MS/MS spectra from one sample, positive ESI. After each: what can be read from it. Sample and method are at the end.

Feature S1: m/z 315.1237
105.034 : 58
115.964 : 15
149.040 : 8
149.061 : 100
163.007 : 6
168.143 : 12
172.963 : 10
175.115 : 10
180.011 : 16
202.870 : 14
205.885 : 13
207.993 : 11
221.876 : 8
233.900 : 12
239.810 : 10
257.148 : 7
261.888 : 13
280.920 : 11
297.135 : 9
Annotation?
Best ion formula, uncertain: C18H19O5+. Some main peaks are unassigned, so the spectrum may be mixed. It comes off at 397 s.

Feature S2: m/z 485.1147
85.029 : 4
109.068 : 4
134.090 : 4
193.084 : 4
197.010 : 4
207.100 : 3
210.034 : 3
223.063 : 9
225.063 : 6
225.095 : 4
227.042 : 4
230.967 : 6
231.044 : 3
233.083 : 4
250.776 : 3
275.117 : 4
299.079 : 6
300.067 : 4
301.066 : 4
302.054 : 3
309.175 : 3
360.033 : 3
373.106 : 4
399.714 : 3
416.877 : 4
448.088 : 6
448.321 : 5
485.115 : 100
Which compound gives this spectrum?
Best ion formula, uncertain: C23H21F3N2NaO3S+. This ion alone may not settle the call. It comes off at 393 s.
Fragment ions: 85.029 C4H5O2+; 360.033 C18H9F3NO2S+; 485.115 C23H21F3N2NaO3S+ precursor

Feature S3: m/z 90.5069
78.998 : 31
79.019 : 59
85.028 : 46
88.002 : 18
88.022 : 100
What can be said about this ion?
Unassigned. It comes off at 384 s.

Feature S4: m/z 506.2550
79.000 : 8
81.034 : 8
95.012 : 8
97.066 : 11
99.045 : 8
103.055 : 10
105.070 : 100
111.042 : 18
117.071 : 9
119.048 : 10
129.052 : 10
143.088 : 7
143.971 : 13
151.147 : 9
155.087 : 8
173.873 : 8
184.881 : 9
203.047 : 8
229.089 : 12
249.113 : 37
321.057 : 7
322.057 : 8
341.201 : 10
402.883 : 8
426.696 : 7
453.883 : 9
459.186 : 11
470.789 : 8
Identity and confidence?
Ion C30H36NO6+, likely [M+NH4]+ of C30H32O6; structure open. A better scan would help confirm this. It comes off at 387 s.
Fragment ions: 81.034 C5H5O+; 95.012 C5H3O2+; 97.066 C6H9O+; 99.045 C5H7O2+; 103.055 C8H7+; 105.070 C8H9+; 117.071 C9H9+; 119.048 C8H7O+; 151.147 C11H19+; 155.087 C12H11+; 229.089 C17H11N+•; 249.113 C14H17O4+; 341.201 C21H27NO3+•
Possible structures for C30H32O6 [M+NH4]+ (probability): Cc1ccc(C2OCC(C3OC(c4ccc(C)cc4)OC4COC(c5ccc(C)cc5)OC43)O2)cc1: 14%; something else: 86%

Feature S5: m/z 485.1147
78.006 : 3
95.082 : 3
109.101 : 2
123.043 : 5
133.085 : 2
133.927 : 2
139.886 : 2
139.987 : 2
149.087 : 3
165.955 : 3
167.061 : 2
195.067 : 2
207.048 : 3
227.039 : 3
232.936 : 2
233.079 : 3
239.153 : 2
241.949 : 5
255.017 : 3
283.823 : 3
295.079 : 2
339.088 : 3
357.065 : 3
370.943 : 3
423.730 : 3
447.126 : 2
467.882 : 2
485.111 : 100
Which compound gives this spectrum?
Best ion formula, uncertain: C23H21F3N2NaO3S+. This ion alone may not settle the call. It comes off at 394 s.
Fragment ions: 109.101 C8H13+; 123.043 C7H7O2+; 165.955 C2F3NNaOS+; 227.039 C11H6F2N2Na+; 485.111 C23H21F3N2NaO3S+ precursor

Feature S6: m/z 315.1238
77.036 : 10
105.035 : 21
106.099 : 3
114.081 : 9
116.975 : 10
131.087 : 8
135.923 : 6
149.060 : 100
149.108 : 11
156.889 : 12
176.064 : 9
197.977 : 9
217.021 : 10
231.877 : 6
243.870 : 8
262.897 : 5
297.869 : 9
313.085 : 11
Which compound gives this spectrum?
Likely Diethylene glycol dibenzoate, O=C(OCCOCCOC(=O)c1ccccc1)c1ccccc1 (C18H18O5, [M+H]+). It comes off at 397 s.
Fragment ions: 131.087 C10H11+; 149.060 C9H9O2+
Possible structures for C18H18O5 [M+H]+ (probability): Diethylene glycol dibenzoate, O=C(OCCOCCOC(=O)c1ccccc1)c1ccccc1: 81%; something else: 19%

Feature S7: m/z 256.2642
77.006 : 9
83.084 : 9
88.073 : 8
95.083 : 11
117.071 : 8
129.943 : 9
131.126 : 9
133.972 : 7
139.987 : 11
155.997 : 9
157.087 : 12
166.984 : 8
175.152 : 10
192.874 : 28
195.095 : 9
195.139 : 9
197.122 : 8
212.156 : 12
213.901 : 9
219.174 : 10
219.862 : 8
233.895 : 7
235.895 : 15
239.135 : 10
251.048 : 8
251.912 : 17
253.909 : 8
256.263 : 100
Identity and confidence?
Best ion formula, uncertain: C16H34NO+. Some main peaks are unassigned, so the spectrum may be mixed. It comes off at 396 s.

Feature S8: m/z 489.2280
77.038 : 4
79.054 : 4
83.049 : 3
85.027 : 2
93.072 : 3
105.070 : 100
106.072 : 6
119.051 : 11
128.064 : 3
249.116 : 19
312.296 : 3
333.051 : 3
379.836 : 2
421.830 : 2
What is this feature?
Best ion formula, uncertain: C30H33O6+. This ion alone may not settle the call. It comes off at 385 s.
Fragment ions: 105.070 C8H9+

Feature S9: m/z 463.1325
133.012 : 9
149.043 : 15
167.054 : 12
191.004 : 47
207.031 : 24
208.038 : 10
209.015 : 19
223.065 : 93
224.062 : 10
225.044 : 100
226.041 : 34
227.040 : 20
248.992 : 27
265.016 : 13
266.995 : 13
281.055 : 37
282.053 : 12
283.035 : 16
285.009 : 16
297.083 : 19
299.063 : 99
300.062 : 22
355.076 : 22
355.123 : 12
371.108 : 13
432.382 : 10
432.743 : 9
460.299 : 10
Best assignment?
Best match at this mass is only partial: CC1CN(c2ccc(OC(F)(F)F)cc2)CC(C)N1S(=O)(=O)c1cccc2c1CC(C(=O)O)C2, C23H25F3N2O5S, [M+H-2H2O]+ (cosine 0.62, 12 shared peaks). It comes off at 392 s.

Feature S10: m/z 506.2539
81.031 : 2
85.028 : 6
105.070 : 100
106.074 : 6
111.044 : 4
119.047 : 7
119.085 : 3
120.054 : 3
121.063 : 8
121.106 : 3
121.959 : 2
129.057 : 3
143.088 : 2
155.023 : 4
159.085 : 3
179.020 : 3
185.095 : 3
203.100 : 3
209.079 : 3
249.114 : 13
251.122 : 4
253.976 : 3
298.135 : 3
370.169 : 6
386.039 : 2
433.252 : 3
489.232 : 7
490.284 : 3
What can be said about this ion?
Ion C30H36NO6+, likely [M+NH4]+ of C30H32O6; structure open. A better scan would help confirm this. It comes off at 385 s.
Fragment ions: 85.028 C4H5O2+; 105.070 C8H9+; 249.114 C14H17O4+
Possible structures for C30H32O6 [M+NH4]+ (probability): Cc1ccc(C2OCC(C3OC(c4ccc(C)cc4)OC4COC(c5ccc(C)cc5)OC43)O2)cc1: 14%; something else: 86%

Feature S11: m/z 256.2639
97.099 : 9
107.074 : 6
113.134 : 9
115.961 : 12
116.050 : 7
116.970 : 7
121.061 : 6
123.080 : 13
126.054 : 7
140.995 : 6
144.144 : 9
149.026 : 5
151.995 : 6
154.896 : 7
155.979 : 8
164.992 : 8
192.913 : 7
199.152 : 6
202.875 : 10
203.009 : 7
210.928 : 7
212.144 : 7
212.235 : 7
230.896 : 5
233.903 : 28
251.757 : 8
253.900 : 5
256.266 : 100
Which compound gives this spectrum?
Best ion formula, uncertain: C16H34NO+. It comes off at 394 s.

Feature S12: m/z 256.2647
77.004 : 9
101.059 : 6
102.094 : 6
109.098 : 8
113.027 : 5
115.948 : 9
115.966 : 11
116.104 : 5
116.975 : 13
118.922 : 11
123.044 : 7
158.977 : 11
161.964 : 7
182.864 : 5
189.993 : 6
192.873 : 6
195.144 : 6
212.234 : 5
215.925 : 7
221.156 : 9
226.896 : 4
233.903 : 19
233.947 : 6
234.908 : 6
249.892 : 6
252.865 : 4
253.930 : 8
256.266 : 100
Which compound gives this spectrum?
Composition C16H34NO+; not identified further. A better scan would help confirm this. It comes off at 395 s.

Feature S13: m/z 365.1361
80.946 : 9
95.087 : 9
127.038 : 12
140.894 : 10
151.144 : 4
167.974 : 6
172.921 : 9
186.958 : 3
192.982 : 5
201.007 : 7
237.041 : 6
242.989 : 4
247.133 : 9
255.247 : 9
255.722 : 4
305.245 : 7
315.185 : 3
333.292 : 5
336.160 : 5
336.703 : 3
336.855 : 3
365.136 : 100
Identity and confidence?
Best ion formula, uncertain: C20H22NaO5+. A better scan would help confirm this. It comes off at 379 s.

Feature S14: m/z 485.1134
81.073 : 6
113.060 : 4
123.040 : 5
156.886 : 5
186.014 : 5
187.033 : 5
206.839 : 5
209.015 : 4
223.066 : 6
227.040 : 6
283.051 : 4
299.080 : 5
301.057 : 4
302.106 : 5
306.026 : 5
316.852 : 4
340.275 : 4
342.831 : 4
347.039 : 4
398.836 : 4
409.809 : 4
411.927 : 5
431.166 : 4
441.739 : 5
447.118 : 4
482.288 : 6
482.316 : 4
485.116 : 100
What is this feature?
Best ion formula, uncertain: C23H21F3N2NaO3S+. This ion alone may not settle the call. It comes off at 392 s.

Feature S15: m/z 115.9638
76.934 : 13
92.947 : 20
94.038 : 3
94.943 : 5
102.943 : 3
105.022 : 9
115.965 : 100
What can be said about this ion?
Reads as inorganic or metal-containing ion. A better scan would help confirm this. It comes off at 401 s.

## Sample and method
MS platform: maXis
Run type: blank
Project: CMI - UVA Fecal Metabolomics 10.11.2018
